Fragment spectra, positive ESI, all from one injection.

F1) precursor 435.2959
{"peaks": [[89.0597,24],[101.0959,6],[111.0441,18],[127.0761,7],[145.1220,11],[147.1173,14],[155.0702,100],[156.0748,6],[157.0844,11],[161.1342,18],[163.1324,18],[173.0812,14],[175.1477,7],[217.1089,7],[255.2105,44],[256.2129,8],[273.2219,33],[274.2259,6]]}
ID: [M+H]+ of C22H42O8; probably Bis[2-(2-butoxyethoxy)ethyl] hexandioate, CCCCOCCOCCOC(=O)CCCCC(=O)OCCOCCOCCCC or a near isomer. RT 6.6 min.
Structure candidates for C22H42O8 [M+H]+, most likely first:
- Bis[2-(2-butoxyethoxy)ethyl] hexandioate, CCCCOCCOCCOC(=O)CCCCC(=O)OCCOCCOCCCC 36%
- bis[2-[2-(2-methylpropoxy)ethoxy]ethyl] hexanedioate, CC(C)COCCOCCOC(=O)CCCCC(=O)OCCOCCOCC(C)C 6%
- bis[2-(2-butoxyethoxy)ethyl] 2-methylpentanedioate, CCCCOCCOCCOC(=O)CCC(C)C(=O)OCCOCCOCCCC 4%
- other 54%
Peak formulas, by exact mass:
- 89.0597 = C4H9O2+
- 101.0959 = C6H13O+
- 111.0441 = C6H7O2+
- 127.0761 = C7H11O2+
- 145.1220 = C8H17O2+
- 147.1173 = C11H15+
- 155.0702 = C8H11O3+
- 163.1324 = C8H19O3+
- 173.0812 = C8H13O4+
- 175.1477 = C13H19+
- 255.2105 = C19H27+ (C3H16O8 lost)
- 273.2219 = C19H29O+ (C3H14O7 lost)

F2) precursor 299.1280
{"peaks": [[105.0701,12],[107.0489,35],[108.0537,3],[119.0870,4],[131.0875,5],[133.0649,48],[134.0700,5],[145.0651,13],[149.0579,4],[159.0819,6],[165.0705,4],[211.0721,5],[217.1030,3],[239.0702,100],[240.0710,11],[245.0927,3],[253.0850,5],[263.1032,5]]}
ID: Likely Enterolactone, O=C1OCC(Cc2cccc(O)c2)C1Cc1cccc(O)c1 (C18H18O4, [M+H]+). Class: Furanoid lignans. RT 4.5 min.
Structure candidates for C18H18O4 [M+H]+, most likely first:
- Enterolactone, O=C1OCC(Cc2cccc(O)c2)C1Cc1cccc(O)c1 80%
- other 20%
Peak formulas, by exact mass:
- 105.0701 = C8H9+ (C10H10O4 lost)
- 107.0489 = C7H7O+ (C11H12O3 lost)
- 133.0649 = C9H9O+ (C9H10O3 lost)
- 145.0651 = C10H9O+ (C8H10O3 lost)
- 239.0702 = C15H11O3+ (C3H8O lost)
- 253.0850 = C16H13O3+ (C2H6O lost)

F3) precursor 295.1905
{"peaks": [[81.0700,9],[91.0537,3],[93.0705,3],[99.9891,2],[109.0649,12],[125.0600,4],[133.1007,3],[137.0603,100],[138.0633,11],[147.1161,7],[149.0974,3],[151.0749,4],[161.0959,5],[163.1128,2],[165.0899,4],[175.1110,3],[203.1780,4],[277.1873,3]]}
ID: Likely formula C17H26O4 ([M+H]+, ion C17H27O4+). RT 6.0 min.
Peak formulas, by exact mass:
- 81.0700 = C6H9+
- 109.0649 = C7H9O+ (C10H18O3 lost)
- 125.0600 = C7H9O2+ (C10H18O2 lost)
- 137.0603 = C8H9O2+ (C9H18O2 lost)
- 147.1161 = C11H15+ (C6H12O4 lost)
- 151.0749 = C9H11O2+ (C8H16O2 lost)
- 161.0959 = C11H13O+ (C6H14O3 lost)
- 203.1780 = C15H23+ (C2H4O4 lost)

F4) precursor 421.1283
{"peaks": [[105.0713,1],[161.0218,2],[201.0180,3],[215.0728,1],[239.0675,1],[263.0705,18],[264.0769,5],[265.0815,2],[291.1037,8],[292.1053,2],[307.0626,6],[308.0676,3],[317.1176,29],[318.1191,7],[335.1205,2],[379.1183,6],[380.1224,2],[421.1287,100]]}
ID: Likely Glabratephrin, CC(=O)OC1C(C)(C)OC(=O)C12COc1ccc3c(=O)cc(-c4ccccc4)oc3c12 (C24H20O7, [M+H]+). Class: Flavonoids. RT 5.3 min.
Structure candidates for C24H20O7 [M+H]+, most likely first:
- Glabratephrin, CC(=O)OC1C(C)(C)OC(=O)C12COc1ccc3c(=O)cc(-c4ccccc4)oc3c12 70%
- other 30%
Peak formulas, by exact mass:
- 263.0705 = C17H11O3+ (C7H10O4 lost)
- 264.0769 = C17H12O3+•
- 291.1037 = C19H15O3+ (C5H6O4 lost)
- 308.0676 = C18H12O5+•
- 317.1176 = C21H17O3+ (C3H4O4 lost)
- 379.1183 = C22H19O6+ (C2H2O lost)
- 421.1287 = C24H21O7+ (precursor)

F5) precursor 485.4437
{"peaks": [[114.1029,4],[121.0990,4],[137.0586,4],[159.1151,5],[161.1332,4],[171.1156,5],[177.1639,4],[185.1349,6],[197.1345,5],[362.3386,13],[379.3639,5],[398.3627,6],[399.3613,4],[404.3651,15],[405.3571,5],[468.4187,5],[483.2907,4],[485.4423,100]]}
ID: Mass differences fit NH3 to 468.4187. By mass alone: 161.1332 C12H17+. RT 4.9 min.

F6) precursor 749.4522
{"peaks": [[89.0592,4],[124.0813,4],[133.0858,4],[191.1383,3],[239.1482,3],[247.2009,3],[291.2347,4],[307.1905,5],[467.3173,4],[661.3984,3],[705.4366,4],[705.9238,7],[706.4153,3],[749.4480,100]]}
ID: Tentative composition C34H69O17+. This scan alone may not settle the call. RT 6.9 min.

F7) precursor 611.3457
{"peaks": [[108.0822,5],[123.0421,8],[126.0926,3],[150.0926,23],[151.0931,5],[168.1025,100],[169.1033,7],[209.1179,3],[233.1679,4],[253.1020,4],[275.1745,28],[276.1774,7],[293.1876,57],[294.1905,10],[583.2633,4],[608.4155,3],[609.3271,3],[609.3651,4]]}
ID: Likely formula C33H46N4O7 ([M+H]+, ion C33H47N4O7+). Class: Tetrapyrroles and derivatives. RT 4.8 min.
Peak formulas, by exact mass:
- 150.0926 = C9H12NO+
- 168.1025 = C9H14NO2+
- 275.1745 = C16H23N2O2+
- 293.1876 = C16H25N2O3+

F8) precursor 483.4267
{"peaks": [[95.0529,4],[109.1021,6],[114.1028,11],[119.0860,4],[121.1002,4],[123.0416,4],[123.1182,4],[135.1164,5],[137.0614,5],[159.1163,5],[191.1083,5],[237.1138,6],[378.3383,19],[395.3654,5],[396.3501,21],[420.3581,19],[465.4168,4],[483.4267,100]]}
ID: Candidate ion formulas, none certain: C27H55N4O3+ 0.75. If right, neutral C27H54N4O3, [M+H]+. If C27H55N4O3+: fragments: 465.4168 C27H53N4O2+, 420.3581 C25H46N3O2+, 395.3654 C24H47N2O2+, 378.3383 C24H44NO2+, 159.1163 C12H15+, 135.1164 C10H15+, 121.1002 C9H13+, 119.0860 C9H11+, 114.1028 C5H12N3+, 109.1021 C8H13+. Mass differences fit H2O to 465.4168. RT 5.0 min.

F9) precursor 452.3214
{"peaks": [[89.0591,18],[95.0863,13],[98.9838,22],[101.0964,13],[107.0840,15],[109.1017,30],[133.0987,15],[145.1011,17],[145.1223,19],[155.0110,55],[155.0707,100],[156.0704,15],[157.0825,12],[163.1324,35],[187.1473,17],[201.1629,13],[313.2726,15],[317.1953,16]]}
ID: Tentatively Bis[2-(2-butoxyethoxy)ethyl] hexandioate, CCCCOCCOCCOC(=O)CCCCC(=O)OCCOCCOCCCC or a related isomer (C22H42O8, [M+NH4]+). RT 6.6 min.
Structure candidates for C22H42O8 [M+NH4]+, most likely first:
- Bis[2-(2-butoxyethoxy)ethyl] hexandioate, CCCCOCCOCCOC(=O)CCCCC(=O)OCCOCCOCCCC 43%
- CCCCCCCCCCCC(=O)OCC(O)C1OCC(OCCO)C1OCCO 4%
- other 53%
Peak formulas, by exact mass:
- 89.0591 = C4H9O2+
- 95.0863 = C7H11+
- 101.0964 = C6H13O+
- 109.1017 = C8H13+
- 145.1011 = C11H13+
- 145.1223 = C8H17O2+
- 155.0707 = C8H11O3+
- 163.1324 = C8H19O3+
- 187.1473 = C14H19+
- 201.1629 = C15H21+
- 313.2726 = C19H37O3+ (C3H9NO5 lost)

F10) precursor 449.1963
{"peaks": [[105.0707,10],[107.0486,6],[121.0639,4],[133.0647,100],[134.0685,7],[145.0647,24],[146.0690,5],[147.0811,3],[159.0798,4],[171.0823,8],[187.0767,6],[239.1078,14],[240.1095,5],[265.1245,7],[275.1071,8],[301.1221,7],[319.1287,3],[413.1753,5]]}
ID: Likely formula C27H28O6 ([M+H]+, ion C27H29O6+). RT 4.4 min.
Peak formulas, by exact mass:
- 105.0707 = C8H9+
- 107.0486 = C7H7O+
- 133.0647 = C9H9O+
- 145.0647 = C10H9O+
- 159.0798 = C11H11O+
- 187.0767 = C12H11O2+
- 239.1078 = C16H15O2+
- 275.1071 = C19H15O2+ (C8H14O4 lost)
- 301.1221 = C21H17O2+ (C6H12O4 lost)
- 413.1753 = C27H25O4+ (2 H2O lost)

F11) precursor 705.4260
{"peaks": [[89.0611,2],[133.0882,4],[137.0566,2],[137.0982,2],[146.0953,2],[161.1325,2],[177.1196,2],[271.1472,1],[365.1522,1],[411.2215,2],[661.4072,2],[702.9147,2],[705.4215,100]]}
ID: Tentative composition C32H65O16+. This scan alone may not settle the call. RT 6.9 min.

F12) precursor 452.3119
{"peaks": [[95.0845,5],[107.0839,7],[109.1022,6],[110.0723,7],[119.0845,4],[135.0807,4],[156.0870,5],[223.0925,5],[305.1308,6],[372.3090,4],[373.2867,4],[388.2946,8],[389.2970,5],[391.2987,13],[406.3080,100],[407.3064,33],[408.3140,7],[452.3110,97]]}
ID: Likely formula C24H41N3O5 ([M+H]+, ion C24H42N3O5+). RT 4.8 min.
Structure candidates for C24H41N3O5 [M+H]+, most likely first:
- O=C(O)CCCCCCCCCCCCCCCCC(=O)NC(Cc1cnc[nH]1)C(=O)O (in silico) 17%
- other 83%
Peak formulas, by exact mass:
- 95.0845 = C7H11+
- 109.1022 = C8H13+
- 110.0723 = C5H8N3+
- 373.2867 = C23H37N2O2+ (CH5NO3 lost)
- 388.2946 = C23H38N3O2+ (CH2O2 + H2O lost)
- 406.3080 = C23H40N3O3+ (CH2O2 lost)
- 452.3110 = C24H42N3O5+ (precursor)

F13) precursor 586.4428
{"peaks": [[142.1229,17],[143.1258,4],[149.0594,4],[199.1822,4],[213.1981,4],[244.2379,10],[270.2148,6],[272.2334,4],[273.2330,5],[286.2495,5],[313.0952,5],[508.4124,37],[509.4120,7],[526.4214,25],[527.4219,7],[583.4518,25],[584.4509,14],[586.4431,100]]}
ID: Mass differences fit C2H4O2 to 526.4214. RT 4.7 min.

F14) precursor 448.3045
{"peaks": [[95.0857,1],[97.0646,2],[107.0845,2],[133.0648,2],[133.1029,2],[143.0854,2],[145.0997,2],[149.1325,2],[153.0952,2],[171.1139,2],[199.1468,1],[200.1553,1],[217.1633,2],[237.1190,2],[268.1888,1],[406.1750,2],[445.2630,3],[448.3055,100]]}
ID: Tentative composition C26H42NO5+. This scan alone may not settle the call. RT 4.7 min.
Peak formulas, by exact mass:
- 95.0857 = C7H11+
- 97.0646 = C6H9O+
- 107.0845 = C8H11+
- 133.0648 = C9H9O+
- 143.0854 = C11H11+
- 149.1325 = C11H17+
- 199.1468 = C15H19+
- 200.1553 = C15H20+•
- 268.1888 = C15H26NO3+ (C11H16O2 lost)
- 448.3055 = C26H42NO5+ (precursor)

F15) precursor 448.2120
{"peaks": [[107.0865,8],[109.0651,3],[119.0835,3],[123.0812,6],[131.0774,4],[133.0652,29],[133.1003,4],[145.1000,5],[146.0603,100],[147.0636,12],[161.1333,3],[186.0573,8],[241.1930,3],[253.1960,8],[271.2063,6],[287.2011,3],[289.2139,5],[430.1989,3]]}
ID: Tentative composition C27H30NO5+. This scan alone may not settle the call. RT 5.3 min.
Peak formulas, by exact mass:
- 107.0865 = C8H11+
- 123.0812 = C8H11O+
- 133.0652 = C9H9O+
- 146.0603 = C9H8NO+
- 253.1960 = C19H25+ (C8H5NO5 lost)

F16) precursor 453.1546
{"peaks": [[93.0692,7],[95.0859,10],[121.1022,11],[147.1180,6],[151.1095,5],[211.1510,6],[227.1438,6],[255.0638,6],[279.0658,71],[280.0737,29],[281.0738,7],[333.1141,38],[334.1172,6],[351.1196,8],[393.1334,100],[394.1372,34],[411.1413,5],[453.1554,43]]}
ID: The ion is C25H25O8+. Class: Flavonoids. This scan alone may not settle the call. RT 5.2 min.
Peak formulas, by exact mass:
- 93.0692 = C7H9+
- 95.0859 = C7H11+
- 121.1022 = C9H13+
- 147.1180 = C11H15+
- 227.1438 = C16H19O+
- 255.0638 = C15H11O4+ (C10H14O4 lost)
- 279.0658 = C17H11O4+ (C8H14O4 lost)
- 280.0737 = C17H12O4+•
- 333.1141 = C21H17O4+ (C4H8O4 lost)
- 393.1334 = C23H21O6+ (C2H4O2 lost)
- 411.1413 = C23H23O7+ (C2H2O lost)
- 453.1554 = C25H25O8+ (precursor)

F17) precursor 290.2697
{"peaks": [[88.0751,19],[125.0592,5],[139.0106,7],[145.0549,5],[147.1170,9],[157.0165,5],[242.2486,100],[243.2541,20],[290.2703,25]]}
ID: Likely formula C16H35NO3 ([M+H]+, ion C16H36NO3+). Class: Organonitrogen compounds. RT 5.4 min.
Structure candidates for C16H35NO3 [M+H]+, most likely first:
- N,N-bis(2-hydroxyethyl)dodecan-1-amine oxide, CCCCCCCCCCCC[N+]([O-])(CCO)CCO 46%
- other 54%
Peak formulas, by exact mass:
- 88.0751 = C4H10NO+
- 147.1170 = C11H15+ (C5H21NO3 lost)
- 242.2486 = C15H32NO+ (CH4O2 lost)
- 290.2703 = C16H36NO3+ (precursor)

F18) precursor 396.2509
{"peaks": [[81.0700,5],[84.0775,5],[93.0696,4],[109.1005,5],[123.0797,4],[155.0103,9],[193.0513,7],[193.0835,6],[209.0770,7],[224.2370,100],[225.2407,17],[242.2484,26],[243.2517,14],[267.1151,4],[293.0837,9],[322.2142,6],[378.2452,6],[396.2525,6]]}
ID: Likely formula C18H38NO6P ([M+H]+, ion C18H39NO6P+). RT 5.7 min.
Peak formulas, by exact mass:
- 81.0700 = C6H9+
- 93.0696 = C7H9+
- 109.1005 = C8H13+
- 123.0797 = C8H11O+
- 155.0103 = C3H8O5P+
- 224.2370 = C15H30N+ (C3H9O6P lost)
- 242.2484 = C15H32NO+ (C3H7O5P lost)
- 322.2142 = C15H33NO4P+ (C3H6O2 lost)
- 396.2525 = C18H39NO6P+ (precursor)

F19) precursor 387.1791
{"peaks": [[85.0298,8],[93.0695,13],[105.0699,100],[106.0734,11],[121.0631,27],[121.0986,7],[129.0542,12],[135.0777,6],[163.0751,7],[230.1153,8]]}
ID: Likely formula C22H26O6 ([M+H]+, ion C22H27O6+). RT 5.3 min.
Structure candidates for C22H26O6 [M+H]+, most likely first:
- Cc1ccc(C2OC3COC(c4ccc(C)cc4)OC3C(C(O)CO)O2)cc1 51%
- Cc1ccc(C2OCC(C3OC(c4ccc(C)cc4)OC3C(O)CO)O2)cc1 5%
- Cc1ccc(C2OCC(C(O)C(O)C3COC(c4ccc(C)cc4)O3)O2)cc1 4%
- other 40%
Peak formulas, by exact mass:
- 93.0695 = C7H9+
- 105.0699 = C8H9+
- 129.0542 = C6H9O3+
- 163.0751 = C10H11O2+

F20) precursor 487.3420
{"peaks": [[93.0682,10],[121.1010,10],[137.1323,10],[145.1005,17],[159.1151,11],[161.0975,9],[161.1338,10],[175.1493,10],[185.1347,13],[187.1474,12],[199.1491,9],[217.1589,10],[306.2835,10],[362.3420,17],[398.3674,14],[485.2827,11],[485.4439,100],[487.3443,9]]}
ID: The ion is C30H47O5+. Some main peaks are unassigned, so the spectrum may be mixed. RT 4.9 min.

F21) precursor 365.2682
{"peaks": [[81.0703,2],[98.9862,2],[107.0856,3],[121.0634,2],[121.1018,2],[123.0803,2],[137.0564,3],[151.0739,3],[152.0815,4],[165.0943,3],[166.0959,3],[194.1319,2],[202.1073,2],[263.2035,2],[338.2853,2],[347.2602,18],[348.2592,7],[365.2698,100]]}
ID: The ion is C22H37O4+. This scan alone may not settle the call. RT 6.6 min.

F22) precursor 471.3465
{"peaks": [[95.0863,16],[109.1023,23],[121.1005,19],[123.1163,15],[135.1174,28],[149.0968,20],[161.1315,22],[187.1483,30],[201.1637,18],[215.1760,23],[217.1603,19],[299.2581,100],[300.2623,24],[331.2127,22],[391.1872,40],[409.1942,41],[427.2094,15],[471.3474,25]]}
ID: Tentative composition C30H47O4+. Class: Prenol lipids. RT 6.4 min.
Peak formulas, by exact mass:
- 95.0863 = C7H11+
- 109.1023 = C8H13+
- 121.1005 = C9H13+
- 123.1163 = C9H15+
- 135.1174 = C10H15+
- 149.0968 = C10H13O+
- 161.1315 = C12H17+
- 187.1483 = C14H19+
- 201.1637 = C15H21+
- 217.1603 = C15H21O+
- 299.2581 = C18H35O3+ (C12H12O lost)
- 471.3474 = C30H47O4+ (precursor)

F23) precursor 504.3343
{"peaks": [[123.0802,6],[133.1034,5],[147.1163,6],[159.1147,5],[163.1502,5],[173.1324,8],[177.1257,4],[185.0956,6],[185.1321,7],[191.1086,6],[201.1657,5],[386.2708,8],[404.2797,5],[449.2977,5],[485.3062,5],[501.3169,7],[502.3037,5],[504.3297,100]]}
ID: Tentative composition C29H46NO6+. This scan alone may not settle the call. RT 4.8 min.

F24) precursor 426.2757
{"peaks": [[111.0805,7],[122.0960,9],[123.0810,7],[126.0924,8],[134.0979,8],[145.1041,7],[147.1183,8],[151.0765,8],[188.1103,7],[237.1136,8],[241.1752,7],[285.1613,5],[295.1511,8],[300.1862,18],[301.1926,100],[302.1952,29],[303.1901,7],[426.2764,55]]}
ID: By mass alone: 151.0765 C9H11O2+, 126.0924 C7H12NO+, 122.0960 C8H12N+. RT 4.5 min.

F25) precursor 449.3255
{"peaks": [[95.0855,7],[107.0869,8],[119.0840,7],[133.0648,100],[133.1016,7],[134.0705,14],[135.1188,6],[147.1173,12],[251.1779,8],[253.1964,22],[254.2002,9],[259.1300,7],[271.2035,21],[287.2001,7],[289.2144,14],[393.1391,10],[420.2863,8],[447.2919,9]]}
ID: Tentative composition C27H45O5+. RT 5.1 min.
Structure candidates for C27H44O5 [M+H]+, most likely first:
- CC1C2C(CC3C4CCC5CC(O)CC(O)C5(C)C4CCC32C)OC12CCC(C)(O)CO2 7%
- CC1CCC2(OC1)OC1CC3C4CCC5CC(O)CCC5(C)C4C(O)C(O)C3(C)C1C2C 7%
- CC1COC(C2(O)OC3CC4C5CCC6CC(O)CCC6(C)C5CC(O)C4(C)C3C2C)C1 5%
- Asperagenin, CC1C2C(CC3C4CC(O)C5CC(O)CCC5(C)C4CCC32C)OC12CCC(C)(O)CO2 4%
- CC1CCC2(OC1)OC1CC3C4CC(O)C5CC(O)CC(O)C5(C)C4CCC3(C)C1C2C 3%
- other 74%
Peak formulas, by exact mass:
- 95.0855 = C7H11+
- 133.0648 = C9H9O+
- 133.1016 = C10H13+
- 147.1173 = C11H15+
- 287.2001 = C19H27O2+ (C8H18O3 lost)
- 289.2144 = C19H29O2+ (C8H16O3 lost)

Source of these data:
Sample origin: Ceratotherium simum simum
MS platform: maXis
Preparation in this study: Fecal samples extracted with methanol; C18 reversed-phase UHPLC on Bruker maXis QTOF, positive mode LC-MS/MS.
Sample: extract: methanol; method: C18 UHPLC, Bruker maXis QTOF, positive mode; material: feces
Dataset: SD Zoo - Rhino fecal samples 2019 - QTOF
